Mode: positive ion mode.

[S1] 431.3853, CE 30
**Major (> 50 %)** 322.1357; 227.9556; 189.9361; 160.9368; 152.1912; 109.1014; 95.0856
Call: Tentative composition C24H51N2O4+. This scan alone may not settle the call. Much of the strong signal is not assigned to this ion. Elutes at 13.8 min.

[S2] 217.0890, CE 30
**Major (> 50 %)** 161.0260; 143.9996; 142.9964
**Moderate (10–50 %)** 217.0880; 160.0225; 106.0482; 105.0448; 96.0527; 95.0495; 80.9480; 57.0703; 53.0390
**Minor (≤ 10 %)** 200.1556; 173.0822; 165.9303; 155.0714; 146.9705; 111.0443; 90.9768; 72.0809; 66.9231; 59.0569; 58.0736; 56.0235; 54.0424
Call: Losses from the precursor: C4H8 to 161.0260. Small ions: 95.0495 C6H7O+, 57.0703 C4H9+, 53.0390 C4H5+. No confident formula. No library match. Elutes at 13.7 min.

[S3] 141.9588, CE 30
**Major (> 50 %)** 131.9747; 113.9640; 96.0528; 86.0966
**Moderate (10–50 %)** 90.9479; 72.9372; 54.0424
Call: Reads as inorganic or metal-containing ion. The spectrum may be mixed. Elutes at 13.7 min.

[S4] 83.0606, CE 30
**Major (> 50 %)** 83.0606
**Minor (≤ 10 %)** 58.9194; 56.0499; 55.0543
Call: C4H7N2+; most likely C4H6N2 as [M+H]+. No structure assigned. Elutes at 13.9 min.
Structure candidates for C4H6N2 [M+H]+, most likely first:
  Fomepizole, Cc1cn[nH]c1 (0.33)
  1-Methylimidazole, Cn1ccnc1 (0.05)
  4-methylimidazole, Cc1cnc[nH]1 (0.04)
  none of these (0.58)
Annotated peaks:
  83.0606 C4H7N2+ precursor
  56.0499 C3H6N+ (HCN lost)

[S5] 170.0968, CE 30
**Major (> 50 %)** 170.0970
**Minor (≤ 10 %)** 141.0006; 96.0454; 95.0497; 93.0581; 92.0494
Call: Ion formula C12H12N+; adduct and structure open. Elutes at 13.8 min.

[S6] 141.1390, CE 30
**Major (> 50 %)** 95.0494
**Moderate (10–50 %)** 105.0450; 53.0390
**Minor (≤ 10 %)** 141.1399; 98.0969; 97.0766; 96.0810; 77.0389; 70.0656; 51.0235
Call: C8H17N2+; most likely C8H16N2 as [M+H]+. No structure assigned. Much of the strong signal is not assigned to this ion. The spectrum may be mixed. Elutes at 13.7 min.

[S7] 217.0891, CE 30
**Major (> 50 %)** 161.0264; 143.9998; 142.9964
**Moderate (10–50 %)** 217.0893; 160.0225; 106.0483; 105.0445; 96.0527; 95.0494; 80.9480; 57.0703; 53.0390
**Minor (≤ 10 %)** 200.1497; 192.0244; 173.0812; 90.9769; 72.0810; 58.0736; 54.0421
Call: Reads as magnesium adduct ion (MgC4H16N3O4Na+). Elutes at 13.8 min.

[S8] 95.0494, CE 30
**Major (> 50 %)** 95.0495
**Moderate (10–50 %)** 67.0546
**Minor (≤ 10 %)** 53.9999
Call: Tentatively Phenol, Oc1ccccc1 (C6H6O, [M+H]+). This scan alone may not settle the call. Elutes at 13.8 min.
Structure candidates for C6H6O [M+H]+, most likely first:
  Phenol, Oc1ccccc1 (0.64)
  bicyclo[2.2.0]hex-5-en-2-one, O=C1CC2C=CC12 (0.03)
  none of these (0.33)
Annotated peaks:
  95.0495 C6H7O+ precursor
  67.0546 C5H7+ (CO lost)

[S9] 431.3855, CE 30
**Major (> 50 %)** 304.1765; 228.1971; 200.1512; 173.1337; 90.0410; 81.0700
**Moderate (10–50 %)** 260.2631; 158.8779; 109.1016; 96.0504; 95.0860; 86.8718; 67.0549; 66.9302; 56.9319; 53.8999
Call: Tentative composition C24H51N2O4+. This scan alone may not settle the call. Elutes at 13.9 min.

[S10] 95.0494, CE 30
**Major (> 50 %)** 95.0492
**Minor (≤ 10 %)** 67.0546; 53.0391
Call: C6H7O+; most likely C6H6O as [M+H]+. No structure assigned. Elutes at 13.7 min.
Structure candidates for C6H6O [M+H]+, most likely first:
  Phenol, Oc1ccccc1 (0.41)
  bicyclo[2.2.0]hex-5-en-2-one, O=C1CC2C=CC12 (0.04)
  none of these (0.55)
Annotated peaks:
  95.0492 C6H7O+ precursor
  67.0546 C5H7+ (CO lost)
  53.0391 C4H5+ (C2H2O lost)

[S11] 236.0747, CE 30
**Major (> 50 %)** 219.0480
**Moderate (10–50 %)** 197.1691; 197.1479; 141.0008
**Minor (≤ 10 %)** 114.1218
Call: Tentative composition C12H14NO2S+. Elutes at 13.8 min.
Annotated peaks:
  219.0480 C12H11O2S+ (NH3 lost)
  141.0008 C6H5O2S+ (C6H9N lost)

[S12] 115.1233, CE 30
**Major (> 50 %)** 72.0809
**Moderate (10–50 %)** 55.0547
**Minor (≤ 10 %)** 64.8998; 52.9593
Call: C6H15N2+; most likely C6H14N2 as [M+H]+. No structure assigned. Elutes at 13.9 min.
Annotated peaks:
  72.0809 C4H10N+ (C2H5N lost)
  55.0547 C4H7+ (C2H8N2 lost)

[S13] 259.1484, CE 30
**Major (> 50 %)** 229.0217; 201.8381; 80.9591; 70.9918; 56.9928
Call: Reads as inorganic or metal-containing ion. This scan alone may not settle the call. Elutes at 13.9 min.

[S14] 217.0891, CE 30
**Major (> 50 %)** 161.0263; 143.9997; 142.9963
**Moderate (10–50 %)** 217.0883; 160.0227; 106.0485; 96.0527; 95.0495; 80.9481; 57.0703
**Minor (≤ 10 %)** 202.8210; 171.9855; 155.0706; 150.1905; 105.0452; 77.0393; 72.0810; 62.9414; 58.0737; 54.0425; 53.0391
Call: Reads as magnesium adduct ion (MgC4H16N3O4Na+). Elutes at 13.8 min.

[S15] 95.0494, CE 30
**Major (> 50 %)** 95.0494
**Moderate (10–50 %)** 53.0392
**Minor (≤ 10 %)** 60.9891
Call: Tentatively Phenol, Oc1ccccc1 (C6H6O, [M+H]+). This scan alone may not settle the call. Elutes at 13.9 min.
Structure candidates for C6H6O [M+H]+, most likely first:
  Phenol, Oc1ccccc1 (0.61)
  bicyclo[2.2.0]hex-5-en-2-one, O=C1CC2C=CC12 (0.07)
  hex-3-en-5-yn-2-one, C#CC=CC(C)=O (0.03)
  none of these (0.29)
Annotated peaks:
  95.0494 C6H7O+ precursor
  53.0392 C4H5+ (C2H2O lost)

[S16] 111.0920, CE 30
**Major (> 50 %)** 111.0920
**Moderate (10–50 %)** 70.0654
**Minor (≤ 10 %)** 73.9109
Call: Ion formula C6H11N2+; adduct and structure open. This scan alone may not settle the call. Elutes at 13.8 min.
Annotated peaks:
  111.0920 C6H11N2+ precursor
  70.0654 C4H8N+ (C2H3N lost)

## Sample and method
Organism: Homo sapiens
Acquired on: Thermo Q Exactive Plus Orbitrap
Study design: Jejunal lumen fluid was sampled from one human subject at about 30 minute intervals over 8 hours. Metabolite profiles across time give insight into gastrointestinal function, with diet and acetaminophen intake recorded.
Time: time point 11
Method: HILIC, positive mode
Material: jejunum lumen supernatant
Run details: factor: Time point 11
Dataset: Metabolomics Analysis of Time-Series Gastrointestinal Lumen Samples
